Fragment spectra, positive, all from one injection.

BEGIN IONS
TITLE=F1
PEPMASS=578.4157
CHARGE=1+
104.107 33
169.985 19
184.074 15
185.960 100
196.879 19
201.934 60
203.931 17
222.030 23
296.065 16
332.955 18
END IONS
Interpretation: Fragments with one fitting formula: 104.107 C5H14NO+. Commonly read as 104.107 (choline), though other structures fit. No formula scored well. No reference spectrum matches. It comes off at 0.3 min.

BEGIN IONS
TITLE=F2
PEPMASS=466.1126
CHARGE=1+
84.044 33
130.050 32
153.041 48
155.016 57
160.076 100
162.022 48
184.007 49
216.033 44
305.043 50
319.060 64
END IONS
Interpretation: Fragments with one fitting formula: 130.050 C5H8NO3+, 84.044 C4H6NO+. Commonly read as 84.044 (glutamate or glutamine fragment), though other structures fit. No formula scored well. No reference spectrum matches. It comes off at 0.4 min.

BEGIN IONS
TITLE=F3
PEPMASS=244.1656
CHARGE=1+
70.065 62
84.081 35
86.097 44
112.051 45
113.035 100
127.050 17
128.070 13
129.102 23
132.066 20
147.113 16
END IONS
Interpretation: Tentatively Lysylproline, NCCCCC(N)C(=O)N1CCCC1C(=O)O or a related isomer (C11H21N3O3, [M+H]+). Likely class: Carboxylic acids and derivatives. Estimated probability 0.51. It comes off at 0.4 min.
Possible structures for C11H21N3O3 [M+H]+ (probability): prolyllysine, NCCCCC(NC(=O)C1CCCN1)C(=O)O: 0.16; Lysylproline, NCCCCC(N)C(=O)N1CCCC1C(=O)O: 0.07; other: 0.77
Assigned peaks: 70.065 C4H8N+ loss of C7H14N2O3; 84.081 C5H10N+ loss of C6H12N2O3; 86.097 C5H12N+ loss of C6H10N2O3; 112.051 C4H6N3O+ loss of C7H16O2; 113.035 C4H5N2O2+ loss of C7H17NO; 127.050 C5H7N2O2+ loss of C6H15NO; 128.070 C6H10NO2+ loss of C5H12N2O; 129.102 C6H13N2O+ loss of C5H9NO2; 132.066 C5H10NO3+ loss of C6H12N2; 147.113 C6H15N2O2+ loss of C5H7NO

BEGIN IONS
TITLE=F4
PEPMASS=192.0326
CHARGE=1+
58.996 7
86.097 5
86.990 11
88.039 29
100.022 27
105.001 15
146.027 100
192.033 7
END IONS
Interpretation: Tentatively 2-methyl-1,3-thiazolidine-2,4-dicarboxylic acid, CC1(C(=O)O)NC(C(=O)O)CS1 (C6H9NO4S, [M+H]+). Likely class: Carboxylic acids and derivatives. Estimated probability 0.50. It comes off at 0.4 min.
Possible structures for C6H9NO4S [M+H]+ (probability): 2-methyl-1,3-thiazolidine-2,4-dicarboxylic acid, CC1(C(=O)O)NC(C(=O)O)CS1: 0.50; 2-(carboxymethyl)-1,3-thiazolidine-4-carboxylic acid, O=C(O)CC1NC(C(=O)O)CS1: 0.08; 2-methyl-1,3-thiazolidine-2,5-dicarboxylic acid, CC1(C(=O)O)NCC(C(=O)O)S1: 0.05; thiomorpholine-3,5-dicarboxylic acid, O=C(O)C1CSCC(C(=O)O)N1: 0.04; other: 0.33
Assigned peaks: 58.996 C2H3S+ loss of C4H7NO4; 86.990 C3H3OS+ loss of C3H7NO3; 88.039 C3H6NO2+ loss of C3H4O2S; 100.022 C4H6NS+ loss of C2H4O4; 105.001 C3H5O2S+ loss of C3H5NO2; 146.027 C5H8NO2S+ loss of CH2O2; 192.033 C6H10NO4S+ (precursor)

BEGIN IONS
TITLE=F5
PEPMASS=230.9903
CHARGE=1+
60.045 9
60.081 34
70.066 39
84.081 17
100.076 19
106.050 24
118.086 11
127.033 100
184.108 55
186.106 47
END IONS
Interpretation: No formula scored well. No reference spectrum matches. It comes off at 0.3 min.

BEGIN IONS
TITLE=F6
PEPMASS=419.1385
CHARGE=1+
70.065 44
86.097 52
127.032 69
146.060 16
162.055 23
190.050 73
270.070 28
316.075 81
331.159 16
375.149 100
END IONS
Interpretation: Mass differences fit CO2 to 375.149. Ranked ion formulas (unconfirmed): C19H23N4O5S+, score 0.63. The first would be C19H22N4O5S as [M+H]+. Assuming C19H23N4O5S+: peaks explained: 375.149 C18H23N4O3S+, 331.159 C17H23N4OS+, 316.075 C15H14N3O3S+, 270.070 C14H12N3OS+, 190.050 C10H8NO3+, 162.055 C9H8NO2+, 146.060 C9H8NO+, 127.032 C5H7N2S+, 86.097 C5H12N+, 70.065 C4H8N+. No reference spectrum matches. It comes off at 0.6 min.

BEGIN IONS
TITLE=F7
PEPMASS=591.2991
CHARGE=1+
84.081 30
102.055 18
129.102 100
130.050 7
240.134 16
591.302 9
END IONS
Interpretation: Fragments with one fitting formula: 130.050 C5H8NO3+, 129.102 C6H13N2O+, 102.055 C4H8NO2+, 84.081 C5H10N+. Commonly read as 84.081 (lysine or pipecolate immonium), though other structures fit. Ranked ion formulas (unconfirmed): C24H43N6O11+, score 0.40. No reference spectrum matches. It comes off at 0.6 min.

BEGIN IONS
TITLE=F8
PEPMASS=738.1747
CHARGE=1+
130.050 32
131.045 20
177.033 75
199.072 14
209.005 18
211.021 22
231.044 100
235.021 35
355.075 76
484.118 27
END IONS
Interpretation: Fragments with one fitting formula: 130.050 C5H8NO3+. No formula scored well. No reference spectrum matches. It comes off at 0.3 min.
